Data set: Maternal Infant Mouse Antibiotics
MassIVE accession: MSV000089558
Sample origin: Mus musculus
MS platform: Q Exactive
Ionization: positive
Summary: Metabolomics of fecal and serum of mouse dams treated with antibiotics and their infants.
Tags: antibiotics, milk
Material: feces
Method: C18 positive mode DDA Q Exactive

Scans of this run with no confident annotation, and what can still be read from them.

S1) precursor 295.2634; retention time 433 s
55.0548: 33 [C4H7+]
57.0704: 37 [C4H9+]
67.0547: 39 [C5H7+]
69.0703: 100 [C5H9+]
81.0701: 90 [C6H9+]
83.0858: 68 [C6H11+]
93.0698: 33 [C7H9+]
95.0857: 82 [C7H11+]
97.1014: 57 [C7H13+]
107.0856: 24 [C8H11+]
109.1013: 62 [C8H13+]
111.1169: 29 [C8H15+]
119.0858: 33 [C9H11+]
121.1015: 37
123.1169: 37 [C9H15+]
133.1012: 49 [C10H13+]
135.1170: 25 [C10H15+]
147.1170: 34 [C11H15+]
149.1328: 27 [C11H17+]
175.1485: 27
245.2268: 82 [C18H29+ loss of CH6O2]
263.2371: 69 [C18H31O+ loss of CH4O]
Call: Tentatively the lipid FA 18:1;O methyl ester (C19H36O3, [M+H-H2O]+). (p = 0.66)

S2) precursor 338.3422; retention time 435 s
55.0547: 5 [C4H7+]
57.0704: 3
60.0449: 13 [C2H6NO+]
69.0701: 4 [C5H9+]
81.0701: 4
83.0857: 7 [C6H11+]
88.0759: 5 [C4H10NO+]
91.8919: 3
95.0856: 6 [C7H11+]
97.1012: 3
99.0514: 3
101.0599: 5
102.0915: 4
109.1013: 4 [C8H13+]
146.8488: 3
187.1662: 3
199.8662: 3
204.1143: 3
256.2638: 94 [C16H34NO+ loss of C6H10]
257.2552: 3
257.2672: 14
338.3421: 100 [C22H44NO+ (precursor)]
Call: [M+H]+ of C22H43NO; probably N-cyclohexylhexadecanamide, CCCCCCCCCCCCCCCC(=O)NC1CCCCC1 or a near isomer. Class: Fatty Acyls. (p = 0.71).
Structure candidates for C22H43NO [M+H]+, most likely first: N-cyclohexylhexadecanamide, CCCCCCCCCCCCCCCC(=O)NC1CCCCC1 (71%) | not listed (29%)

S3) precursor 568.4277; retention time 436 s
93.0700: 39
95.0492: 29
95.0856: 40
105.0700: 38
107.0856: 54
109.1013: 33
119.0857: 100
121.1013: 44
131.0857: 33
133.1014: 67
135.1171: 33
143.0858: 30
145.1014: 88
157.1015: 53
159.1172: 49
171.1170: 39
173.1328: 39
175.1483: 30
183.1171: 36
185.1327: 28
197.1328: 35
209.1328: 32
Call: Best ion formula, uncertain: C36H59NO2P+. Another ion of the same compound would help confirm this.

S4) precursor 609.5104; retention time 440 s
67.0547: 48 [C5H7+]
69.0703: 17 [C5H9+]
81.0701: 100 [C6H9+]
83.0858: 20 [C6H11+]
93.0700: 17 [C7H9+]
95.0857: 98 [C7H11+]
97.1013: 14 [C7H13+]
107.0857: 15 [C8H11+]
109.1014: 64 [C8H13+]
121.1014: 38
123.1170: 31 [C9H15+]
133.1014: 18 [C10H13+]
135.1170: 24 [C10H15+]
137.1328: 14 [C10H17+]
147.1170: 26 [C11H15+]
161.1327: 26 [C12H17+]
165.0913: 16 [C10H13O2+]
165.1276: 17 [C11H17O+]
179.1433: 18 [C12H19O+]
243.2111: 18 [C18H27+]
261.2216: 34 [C18H29O+]
279.2323: 28 [C18H31O2+]
Call: Best ion formula, uncertain: C37H69O6+. (p = 0.74)

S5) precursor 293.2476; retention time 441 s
67.0547: 67 [C5H7+]
69.0703: 12 [C5H9+]
81.0702: 100 [C6H9+]
83.0858: 15 [C6H11+]
93.0701: 14 [C7H9+]
95.0857: 95 [C7H11+]
97.1014: 11 [C7H13+]
109.1014: 53 [C8H13+]
121.1014: 23
123.1171: 24 [C9H15+]
133.1013: 13 [C10H13+]
135.1173: 15 [C10H15+]
137.1326: 16 [C10H17+]
147.1170: 17 [C11H15+]
157.0497: 9
161.1327: 12 [C12H17+]
165.1276: 9 [C11H17O+]
173.1330: 10
179.1437: 9 [C12H19O+]
243.2113: 12 [C18H27+ loss of CH6O2]
261.2220: 16 [C18H29O+ loss of CH4O]
293.2473: 15 [C19H33O2+ (precursor)]
Call: Tentatively the lipid FA 18:3 methyl ester (C19H32O2, [M+H]+). (p = 0.83)

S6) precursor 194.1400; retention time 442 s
71.0608: 23 [C3H7N2+]
85.0762: 20 [C4H9N2+]
89.0599: 20
95.0606: 17 [C5H7N2+ loss of C4H9N3]
110.0716: 20 [C5H8N3+ loss of C4H8N2]
111.0919: 26 [C6H11N2+ loss of C3H5N3]
112.0871: 37 [C5H10N3+ loss of C4H6N2]
113.0823: 71 [C4H9N4+ loss of C5H7N]
121.0638: 21 [C6H7N3+•]
135.1171: 95
136.0873: 52 [C7H10N3+ loss of C2H6N2]
137.0824: 52 [C6H9N4+ loss of C3H7N]
149.0823: 25 [C7H9N4+ loss of C2H7N]
151.0981: 17 [C7H11N4+ loss of C2H5N]
153.1139: 23 [C7H13N4+ loss of C2H3N]
154.1090: 100 [C6H12N5+ loss of C3H4]
155.0931: 33
161.0825: 25
177.1140: 20
178.1091: 69 [C8H12N5+ loss of CH4]
179.0931: 32
194.1403: 40 [C9H16N5+ (precursor)]
Call: Best ion formula, uncertain: C9H16N5+. (p = 0.57)

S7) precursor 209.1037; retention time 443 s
56.0500: 7 [C3H6N+]
83.0606: 7 [C4H7N2+]
97.0762: 15 [C5H9N2+]
98.0714: 7 [C4H8N3+]
110.0715: 10 [C5H8N3+ loss of C4H5NO2]
111.0554: 12 [C5H7N2O+ loss of C4H6N2O]
111.0919: 9 [C6H11N2+ loss of C3H2N2O2]
112.0871: 7 [C5H10N3+ loss of C4H3NO2]
122.0715: 22 [C6H8N3+ loss of C3H5NO2]
123.0795: 9
124.0871: 13 [C6H10N3+ loss of C3H3NO2]
136.0873: 11 [C7H10N3+ loss of C2H3NO2]
137.0824: 7 [C6H9N4+ loss of C3H4O2]
138.1028: 11 [C7H12N3+ loss of C2HNO2]
150.0665: 22 [C7H8N3O+ loss of C2H5NO]
150.1028: 9 [C8H12N3+ loss of CHNO2]
151.0980: 7 [C7H11N4+ loss of C2H2O2]
163.0981: 36 [C8H11N4+ loss of CH2O2]
164.0822: 19 [C8H10N3O+ loss of CH3NO]
165.1136: 11 [C8H13N4+ loss of CO2]
168.0770: 100 [C7H10N3O2+ loss of C2H3N]
181.1085: 7 [C8H13N4O+ loss of CO]
Call: Best ion formula, uncertain: C9H13N4O2+. (p = 0.88)

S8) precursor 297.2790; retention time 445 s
55.0548: 32 [C4H7+]
57.0704: 69 [C4H9+]
60.0449: 32
67.0546: 43 [C5H7+]
69.0703: 90 [C5H9+]
71.0859: 51 [C5H11+]
81.0702: 72 [C6H9+]
83.0858: 83 [C6H11+]
85.1014: 35 [C6H13+]
93.0701: 50 [C7H9+]
95.0856: 100 [C7H11+]
97.0651: 30 [C6H9O+]
97.1014: 75 [C7H13+]
107.0857: 49 [C8H11+]
109.1014: 49 [C8H13+]
111.1170: 27 [C8H15+]
121.1014: 75
135.1170: 85 [C10H15+]
149.1327: 67 [C11H17+]
163.1483: 30 [C12H19+]
247.2426: 81 [C18H31+ loss of CH6O2]
265.2534: 53 [C18H33O+ loss of CH4O]
Call: Tentatively the lipid FA 18:1 methyl ester (C19H36O2, [M+H]+). (p = 0.64)

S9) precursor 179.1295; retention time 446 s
56.0137: 7
59.0610: 4
68.0499: 7 [C4H6N+]
95.0605: 25 [C5H7N2+ loss of C4H8N2]
96.0557: 6 [C4H6N3+ loss of C5H9N]
97.0398: 8
97.0762: 7 [C5H9N2+ loss of C4H6N2]
99.0555: 6
110.0715: 10 [C5H8N3+ loss of C4H7N]
111.0919: 4
112.0871: 5 [C5H10N3+ loss of C4H5N]
116.9721: 5
120.0558: 6 [C6H6N3+ loss of C3H9N]
122.0714: 6 [C6H8N3+ loss of C3H7N]
136.0872: 11 [C7H10N3+ loss of C2H5N]
137.0824: 100 [C6H9N4+ loss of C3H6]
138.0858: 7
138.1028: 9 [C7H12N3+ loss of C2H3N]
139.0981: 7 [C6H11N4+ loss of C3H4]
161.0824: 9
162.1029: 5 [C9H12N3+ loss of NH3]
179.1294: 11 [C9H15N4+ (precursor)]
Call: Ion C9H15N4+, likely [M+H]+ of C9H14N4; structure open. (p = 0.71)

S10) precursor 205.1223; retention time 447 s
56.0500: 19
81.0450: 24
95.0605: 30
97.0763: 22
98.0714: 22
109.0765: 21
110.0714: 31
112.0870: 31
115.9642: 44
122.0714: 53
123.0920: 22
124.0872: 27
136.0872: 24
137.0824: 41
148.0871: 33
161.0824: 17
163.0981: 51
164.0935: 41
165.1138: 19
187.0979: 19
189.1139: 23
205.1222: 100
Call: Best ion formula, uncertain: C13H17O2+. This spectrum alone may not be enough to confirm it. Much of the strong signal is not assigned to this ion.

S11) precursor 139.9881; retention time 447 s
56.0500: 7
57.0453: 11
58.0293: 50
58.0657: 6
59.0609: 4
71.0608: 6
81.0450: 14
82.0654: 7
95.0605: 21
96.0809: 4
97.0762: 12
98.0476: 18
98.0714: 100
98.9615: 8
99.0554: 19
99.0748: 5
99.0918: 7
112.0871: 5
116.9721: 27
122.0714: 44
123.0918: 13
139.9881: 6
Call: No annotation.

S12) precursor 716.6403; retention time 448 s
55.0548: 6 [C4H7+]
57.0341: 7 [C3H5O+]
57.0705: 21 [C4H9+]
59.0497: 8 [C3H7O+]
67.0547: 11 [C5H7+]
69.0702: 12 [C5H9+]
71.0859: 16 [C5H11+]
75.0444: 4 [C3H7O2+]
81.0701: 17 [C6H9+]
83.0858: 14 [C6H11+]
85.1013: 7 [C6H13+]
89.0599: 11
95.0856: 27 [C7H11+]
97.1013: 12 [C7H13+]
109.1013: 16 [C8H13+]
111.1169: 5 [C8H15+]
123.1169: 6 [C9H15+]
137.1326: 5 [C10H17+]
239.2371: 4 [C16H31O+]
294.3164: 7 [C20H40N+]
313.2741: 100 [C19H37O3+]
314.2775: 19
Call: Best ion formula, uncertain: C42H86NO7+. This spectrum alone may not be enough to confirm it. (p = 0.53)

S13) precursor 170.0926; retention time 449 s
56.0501: 16 [C3H6N+]
58.0657: 8 [C3H8N+]
59.0609: 44 [C2H7N2+]
74.0478: 7
83.0606: 52 [C4H7N2+ loss of C3H5NO2]
84.0446: 8 [C4H6NO+ loss of C3H6N2O]
85.0762: 11 [C4H9N2+ loss of C3H3NO2]
97.0636: 14
97.0762: 12 [C5H9N2+ loss of C2H3NO2]
98.0476: 46
98.0714: 24 [C4H8N3+ loss of C3H4O2]
100.1122: 39
110.0715: 17 [C5H8N3+ loss of C2H4O2]
111.0919: 24 [C6H11N2+ loss of CHNO2]
112.0506: 8 [C4H6N3O+ loss of C3H6O]
112.0871: 11 [C5H10N3+ loss of C2H2O2]
124.0872: 100 [C6H10N3+ loss of CH2O2]
125.0711: 10 [C6H9N2O+ loss of CH3NO]
126.1027: 10 [C6H12N3+ loss of CO2]
139.0743: 27 [C6H9N3O+•]
152.1185: 12
154.1343: 8
Call: Ion C7H12N3O2+, likely [M+H]+ of C7H11N3O2; structure open. (p = 0.75)

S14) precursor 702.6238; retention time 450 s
57.0341: 9 [C3H5O+]
57.0704: 20 [C4H9+]
59.0497: 19 [C3H7O+]
67.0547: 15 [C5H7+]
69.0703: 10 [C5H9+]
71.0859: 11 [C5H11+]
81.0701: 26 [C6H9+]
83.0858: 12 [C6H11+]
85.1014: 10 [C6H13+]
89.0599: 11
91.8912: 12
95.0857: 31 [C7H11+]
97.1013: 17 [C7H13+]
109.1013: 15 [C8H13+]
123.1168: 9 [C9H15+]
239.2371: 8 [C16H31O+]
250.2535: 20 [C17H32N+]
257.2472: 5 [C16H33O2+]
280.3001: 13 [C19H38N+]
285.2436: 6 [C17H33O3+]
313.2740: 100 [C19H37O3+]
314.2784: 19
Call: Best ion formula, uncertain: C41H84NO7+. (p = 0.72)

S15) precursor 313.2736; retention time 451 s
57.0341: 21 [C3H5O+]
57.0705: 55 [C4H9+]
60.0450: 13
67.0548: 11 [C5H7+]
69.0703: 11 [C5H9+]
71.0860: 47 [C5H11+]
81.0701: 19 [C6H9+]
83.0858: 12 [C6H11+]
85.1013: 27 [C6H13+]
89.0599: 10
95.0856: 35 [C7H11+]
97.0648: 5 [C6H9O+]
97.1014: 7 [C7H13+]
105.0336: 11
109.1015: 28 [C8H13+]
119.0857: 5 [C9H11+]
121.1014: 6
123.1169: 7 [C9H15+]
149.0600: 89
149.0823: 5
235.2017: 5
313.2739: 100 [C19H37O3+ (precursor)]
Call: Ion formula C19H37O3+; adduct and structure open. (p = 1.00)

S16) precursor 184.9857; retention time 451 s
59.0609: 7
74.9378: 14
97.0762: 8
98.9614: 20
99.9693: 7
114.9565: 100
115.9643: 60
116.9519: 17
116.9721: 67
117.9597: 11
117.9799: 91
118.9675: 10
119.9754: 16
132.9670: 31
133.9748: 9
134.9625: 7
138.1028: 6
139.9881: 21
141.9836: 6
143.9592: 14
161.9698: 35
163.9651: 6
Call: Reads as inorganic or metal-containing ion. A better scan would help confirm this. (p = 0.78)

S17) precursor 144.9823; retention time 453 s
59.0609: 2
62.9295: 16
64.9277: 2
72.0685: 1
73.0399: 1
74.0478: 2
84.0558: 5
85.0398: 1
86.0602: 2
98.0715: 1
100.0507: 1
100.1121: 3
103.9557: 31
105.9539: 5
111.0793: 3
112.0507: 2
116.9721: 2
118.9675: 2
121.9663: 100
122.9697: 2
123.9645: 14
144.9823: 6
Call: Reads as inorganic or metal-containing ion. (p = 0.80)

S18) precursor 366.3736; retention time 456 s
57.0705: 2
60.0449: 4 [C2H6NO+]
61.0053: 2
71.0859: 3
73.0366: 2
83.0858: 3
85.1015: 2
88.0759: 6 [C4H10NO+]
102.0914: 5 [C5H12NO+]
123.0803: 2
151.0973: 3
156.8804: 2
173.1816: 2
199.9653: 3
200.9808: 2
214.8429: 2
220.0418: 2
284.2953: 83 [C18H38NO+ loss of C6H10]
285.2987: 18
297.7910: 2
355.2829: 2
366.3736: 100 [C24H48NO+ (precursor)]
Call: [M+H]+ of C24H47NO; probably N-cyclohexyloctadecanamide, CCCCCCCCCCCCCCCCCC(=O)NC1CCCCC1 or a near isomer. (p = 0.76).
Structure candidates for C24H47NO [M+H]+, most likely first: N-cyclohexyloctadecanamide, CCCCCCCCCCCCCCCCCC(=O)NC1CCCCC1 (76%) | not listed (24%)

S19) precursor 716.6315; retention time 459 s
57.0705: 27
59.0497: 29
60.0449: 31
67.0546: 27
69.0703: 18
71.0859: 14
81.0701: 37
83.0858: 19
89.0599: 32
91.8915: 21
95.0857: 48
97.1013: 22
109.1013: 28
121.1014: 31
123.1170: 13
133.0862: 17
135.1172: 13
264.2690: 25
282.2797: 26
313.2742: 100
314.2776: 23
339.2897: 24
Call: Best ion formula, uncertain: C42H84NO7+. What was isolated is the M+2 isotope of that ion. (p = 0.55)

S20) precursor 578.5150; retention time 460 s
57.0704: 8 [C4H9+]
60.0449: 100 [C2H6NO+]
67.0546: 20 [C5H7+]
69.0703: 12 [C5H9+]
71.0860: 7 [C5H11+]
81.0702: 38 [C6H9+]
83.0858: 17 [C6H11+]
91.0543: 7 [C7H7+]
93.0701: 12 [C7H9+]
95.0857: 27 [C7H11+]
97.1013: 8 [C7H13+]
109.1014: 14 [C8H13+]
119.0858: 7 [C9H11+]
121.1014: 11
147.1171: 11 [C11H15+]
262.2532: 40 [C18H32N+]
263.2562: 7
280.2642: 23 [C18H34NO+]
298.2750: 17 [C18H36NO2+]
313.2743: 15 [C19H37O3+]
316.2845: 11 [C18H38NO3+]
560.5052: 8 [C36H66NO3+ loss of H2O]
Call: Best ion formula, uncertain: C36H68NO4+. (p = 0.78)

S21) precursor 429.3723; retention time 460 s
57.0705: 25 [C4H9+]
69.0703: 21 [C5H9+]
71.0859: 21 [C5H11+]
83.0858: 15 [C6H11+]
85.1014: 13 [C6H13+]
95.0855: 15 [C7H11+]
97.1012: 12 [C7H13+]
109.1015: 7 [C8H13+]
111.1170: 12 [C8H15+]
123.1171: 12 [C9H15+]
149.0964: 12 [C10H13O+]
151.0759: 11 [C9H11O2+]
163.1120: 24 [C11H15O+]
164.0835: 11 [C10H12O2+•]
165.0913: 100 [C10H13O2+]
166.0943: 10
167.0707: 25
177.0912: 16 [C11H13O2+]
191.1066: 12 [C12H15O2+]
205.1225: 14 [C13H17O2+]
219.1392: 11 [C14H19O2+]
429.3739: 26 [C29H49O2+ (precursor)]
Call: Ion C29H49O2+, likely [M+H]+ of C29H48O2; structure open. A better scan would help confirm this. (p = 0.71).
Structure candidates for C29H48O2 [M+H]+, most likely first: CC(=CCCC1(C)CCc2c(C)c(O)c(C)c(C)c2O1)CCCC(C)CCCC(C)C (27%) | not listed (73%)

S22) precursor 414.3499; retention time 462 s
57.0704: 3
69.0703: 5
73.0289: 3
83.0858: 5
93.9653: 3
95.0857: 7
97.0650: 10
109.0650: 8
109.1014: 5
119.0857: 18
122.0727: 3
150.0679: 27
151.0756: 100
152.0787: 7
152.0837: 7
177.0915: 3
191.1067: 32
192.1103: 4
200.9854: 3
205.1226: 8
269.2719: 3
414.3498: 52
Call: By mass alone: 151.0756 C9H11O2+, 119.0857 C9H11+, 109.1014 C8H13+, 109.0650 C7H9O+, 97.0650 C6H9O+, 95.0857 C7H11+, 83.0858 C6H11+. Candidate ion formulas, none certain: C24H49NO2P+, score 0.09.
